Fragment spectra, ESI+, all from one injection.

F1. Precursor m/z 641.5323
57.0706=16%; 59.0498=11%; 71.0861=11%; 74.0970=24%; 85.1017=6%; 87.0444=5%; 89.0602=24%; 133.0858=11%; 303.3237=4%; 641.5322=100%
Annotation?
Ion formula probably C36H74NaO7+. Another ion of the same compound would help confirm this. Estimated probability 0.73. tR 10.6 min.
Peaks:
  641.5322: precursor
  87.0444: C4H7O2+
  85.1017: C6H13+
  71.0861: C5H11+
  59.0498: C3H7O+
  57.0706: C4H9+

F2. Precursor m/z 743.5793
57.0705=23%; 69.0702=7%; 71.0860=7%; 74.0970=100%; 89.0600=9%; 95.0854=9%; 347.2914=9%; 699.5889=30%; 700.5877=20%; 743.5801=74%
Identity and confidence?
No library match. No formula scored well. Small ions: 95.0854 C7H11+, 89.0600 C4H9O2+, 74.0970 C4H12N+, 71.0860 C5H11+, 69.0702 C5H9+, 57.0705 C4H9+. tR 10.6 min.

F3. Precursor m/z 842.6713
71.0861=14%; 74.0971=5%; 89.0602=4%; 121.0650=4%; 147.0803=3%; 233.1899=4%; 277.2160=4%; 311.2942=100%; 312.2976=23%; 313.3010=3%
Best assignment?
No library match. No formula scored well. Small ions: 74.0971 C4H12N+, 71.0861 C5H11+. tR 10.6 min.

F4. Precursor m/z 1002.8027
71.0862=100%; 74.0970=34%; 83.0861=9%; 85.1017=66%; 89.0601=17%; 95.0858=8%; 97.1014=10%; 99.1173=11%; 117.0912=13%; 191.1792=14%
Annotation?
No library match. No formula scored well. Small ions: 117.0912 C6H13O2+, 99.1173 C7H15+, 97.1014 C7H13+, 95.0858 C7H11+, 89.0601 C4H9O2+, 85.1017 C6H13+, 83.0861 C6H11+, 74.0970 C4H12N+, 71.0862 C5H11+. tR 10.6 min.

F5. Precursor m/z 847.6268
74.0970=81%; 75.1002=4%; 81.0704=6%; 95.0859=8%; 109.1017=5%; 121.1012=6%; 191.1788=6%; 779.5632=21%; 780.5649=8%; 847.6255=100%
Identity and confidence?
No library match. No formula scored well. Small ions: 121.1012 C9H13+, 109.1017 C8H13+, 95.0859 C7H11+, 81.0704 C6H9+, 74.0970 C4H12N+. tR 10.6 min.

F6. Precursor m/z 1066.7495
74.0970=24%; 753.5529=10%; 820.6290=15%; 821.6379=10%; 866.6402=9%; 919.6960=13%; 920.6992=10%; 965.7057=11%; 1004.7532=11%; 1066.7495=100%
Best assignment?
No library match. No formula scored well. Small ions: 74.0970 C4H12N+. tR 10.6 min.

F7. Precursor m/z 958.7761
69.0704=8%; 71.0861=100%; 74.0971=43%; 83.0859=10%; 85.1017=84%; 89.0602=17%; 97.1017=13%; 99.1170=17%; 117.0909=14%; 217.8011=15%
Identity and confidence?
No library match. No formula scored well. Small ions: 117.0909 C6H13O2+, 99.1170 C7H15+, 97.1017 C7H13+, 89.0602 C4H9O2+, 85.1017 C6H13+, 83.0859 C6H11+, 74.0971 C4H12N+, 71.0861 C5H11+, 69.0704 C5H9+. tR 10.7 min.

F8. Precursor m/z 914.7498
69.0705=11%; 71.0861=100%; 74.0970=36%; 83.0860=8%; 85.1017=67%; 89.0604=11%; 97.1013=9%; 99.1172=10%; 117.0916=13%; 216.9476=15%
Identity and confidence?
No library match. No formula scored well. Small ions: 117.0916 C6H13O2+, 99.1172 C7H15+, 97.1013 C7H13+, 89.0604 C4H9O2+, 85.1017 C6H13+, 83.0860 C6H11+, 74.0970 C4H12N+, 71.0861 C5H11+. tR 10.7 min.

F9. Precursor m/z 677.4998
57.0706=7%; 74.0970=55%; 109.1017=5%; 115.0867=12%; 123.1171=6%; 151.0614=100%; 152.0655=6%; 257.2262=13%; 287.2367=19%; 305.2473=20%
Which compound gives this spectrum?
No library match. No formula scored well. Small ions: 151.0614 C6H7N4O+, 123.1171 C9H15+, 115.0867 C5H11N2O+, 74.0970 C4H12N+. tR 10.7 min.

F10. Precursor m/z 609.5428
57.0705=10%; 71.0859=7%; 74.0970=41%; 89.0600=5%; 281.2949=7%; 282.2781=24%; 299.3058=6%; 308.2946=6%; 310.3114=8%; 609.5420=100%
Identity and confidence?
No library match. No formula scored well. Small ions: 89.0600 C4H9O2+, 74.0970 C4H12N+, 71.0859 C5H11+. tR 10.7 min.

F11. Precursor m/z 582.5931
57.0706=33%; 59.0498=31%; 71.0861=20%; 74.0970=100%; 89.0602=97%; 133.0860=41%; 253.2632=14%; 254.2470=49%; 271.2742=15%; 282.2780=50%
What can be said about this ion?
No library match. No formula scored well. Small ions: 133.0860 C6H13O3+, 89.0602 C4H9O2+, 74.0970 C4H12N+, 71.0861 C5H11+, 59.0498 C3H7O+. tR 10.8 min.

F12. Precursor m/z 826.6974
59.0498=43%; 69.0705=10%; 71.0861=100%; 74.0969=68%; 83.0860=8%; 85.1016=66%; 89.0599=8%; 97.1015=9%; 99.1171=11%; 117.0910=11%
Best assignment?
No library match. No formula scored well. Small ions: 117.0910 C6H13O2+, 99.1171 C7H15+, 97.1015 C7H13+, 89.0599 C4H9O2+, 85.1016 C6H13+, 83.0860 C6H11+, 74.0969 C4H12N+, 71.0861 C5H11+, 69.0705 C5H9+. tR 10.8 min.

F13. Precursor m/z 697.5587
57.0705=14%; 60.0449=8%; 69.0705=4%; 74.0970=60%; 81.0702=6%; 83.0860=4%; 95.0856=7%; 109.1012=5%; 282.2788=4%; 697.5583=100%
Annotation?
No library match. No formula scored well. Small ions: 109.1012 C8H13+, 95.0856 C7H11+, 83.0860 C6H11+, 81.0702 C6H9+, 74.0970 C4H12N+, 69.0705 C5H9+, 60.0449 C2H6NO+. tR 10.8 min.

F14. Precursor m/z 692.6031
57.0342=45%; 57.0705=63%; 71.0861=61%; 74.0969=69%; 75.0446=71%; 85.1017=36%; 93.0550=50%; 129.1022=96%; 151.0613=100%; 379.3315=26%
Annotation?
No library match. No formula scored well. Small ions: 129.1022 C6H13N2O+, 93.0550 C3H9O3+, 85.1017 C6H13+, 75.0446 C3H7O2+, 74.0969 C4H12N+, 71.0861 C5H11+. tR 10.9 min.

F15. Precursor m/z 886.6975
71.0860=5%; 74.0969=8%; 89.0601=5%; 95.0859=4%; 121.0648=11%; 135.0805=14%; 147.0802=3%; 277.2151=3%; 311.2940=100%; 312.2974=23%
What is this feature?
C50H96NO11+; most likely C50H92O11 as [M+NH4]+. No structure assigned. tR 10.9 min.

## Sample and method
MS platform: Q Exactive HF
Run type: blank
Project: Tuebingen Forest Soil Meta-Metabolome
MassIVE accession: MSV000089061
